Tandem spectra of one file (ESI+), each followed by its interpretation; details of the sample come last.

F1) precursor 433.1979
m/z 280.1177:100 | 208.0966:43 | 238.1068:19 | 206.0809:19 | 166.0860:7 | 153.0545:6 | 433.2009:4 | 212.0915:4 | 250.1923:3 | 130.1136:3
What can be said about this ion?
Tentative formulas, best first: C22H29N2O7+, score 0.28. Retention time: 6.4 min.

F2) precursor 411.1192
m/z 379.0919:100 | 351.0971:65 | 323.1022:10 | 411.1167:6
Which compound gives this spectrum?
Tentative composition C21H19N2O7+. Retention time: 6.9 min.
Peaks: 323.1022 C18H15N2O4+ loss of C3H4O3; 351.0971 C19H15N2O5+ loss of C2H4O2; 379.0919 C20H15N2O6+ loss of CH4O; 411.1167 precursor
Ranked candidates for C21H18N2O7 [M+H]+: COCc1cc(=O)c(O)c(-c2[nH]c(-c3ccco3)nc2-c2ccc(O)c(OC)c2)o1: 7%; COC(=O)C1=Nc2cc(OC)c(OC)cc2C1=Cc1oc(O)c2c(=O)[nH]c(C)cc12: 3%; something else: 90%

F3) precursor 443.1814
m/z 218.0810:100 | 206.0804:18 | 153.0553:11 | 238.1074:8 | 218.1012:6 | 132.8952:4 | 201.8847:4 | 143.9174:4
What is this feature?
Tentative composition C23H27N2O7+. Retention time: 7.1 min.
Peaks: 153.0553 C8H9O3+; 206.0804 C11H12NO3+; 218.0810 C12H12NO3+; 238.1074 C12H16NO4+

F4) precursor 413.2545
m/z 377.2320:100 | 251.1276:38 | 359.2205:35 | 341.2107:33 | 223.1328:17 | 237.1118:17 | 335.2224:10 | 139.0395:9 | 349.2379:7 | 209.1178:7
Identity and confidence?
Ion C22H37O7+, likely [M+H]+ of C22H36O7; structure open. Retention time: 6.4 min.
Peaks: 139.0395 C7H7O3+; 209.1178 C12H17O3+; 223.1328 C13H19O3+; 237.1118 C13H17O4+; 251.1276 C14H19O4+; 335.2224 C20H31O4+ loss of C2H6O3; 341.2107 C22H29O3+ loss of H8O4; 349.2379 C21H33O4+ loss of CH2O2 + H2O; 359.2205 C22H31O4+ loss of 3 H2O; 377.2320 C22H33O5+ loss of 2 H2O

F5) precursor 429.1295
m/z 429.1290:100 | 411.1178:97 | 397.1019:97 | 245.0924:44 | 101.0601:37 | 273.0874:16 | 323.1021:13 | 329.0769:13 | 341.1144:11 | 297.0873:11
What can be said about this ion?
Precursor loses H2O to 411.1178, C5H8O4 to 297.0873. By mass alone: 101.0601 C5H9O2+. Tentative formulas, best first: C18H27ClNaO8+, score 0.22. Retention time: 7.1 min.

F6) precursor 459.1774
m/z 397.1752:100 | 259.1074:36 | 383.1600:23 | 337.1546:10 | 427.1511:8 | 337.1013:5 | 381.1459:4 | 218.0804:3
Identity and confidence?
Tentative formulas, best first: C23H27N2O8+, score 0.24; C24H31N2O3S2+, score 0.10. Retention time: 6.4 min.

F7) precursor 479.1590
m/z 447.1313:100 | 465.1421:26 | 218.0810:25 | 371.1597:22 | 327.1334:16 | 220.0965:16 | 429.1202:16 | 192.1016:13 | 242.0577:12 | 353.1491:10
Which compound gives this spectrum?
Tentative formulas, best first: C22H28N2O8P+, score 0.16. Retention time: 6.4 min.

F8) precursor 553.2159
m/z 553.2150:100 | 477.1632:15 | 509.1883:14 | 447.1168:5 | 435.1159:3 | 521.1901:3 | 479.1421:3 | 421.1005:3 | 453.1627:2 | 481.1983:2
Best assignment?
Precursor loses CH4O to 521.1901. Tentative formulas, best first: C27H34N2NaO9+, score 0.25. Retention time: 7.1 min.

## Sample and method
Organism: Ochrosia elliptica
MS platform: Orbitrap Fusion
Run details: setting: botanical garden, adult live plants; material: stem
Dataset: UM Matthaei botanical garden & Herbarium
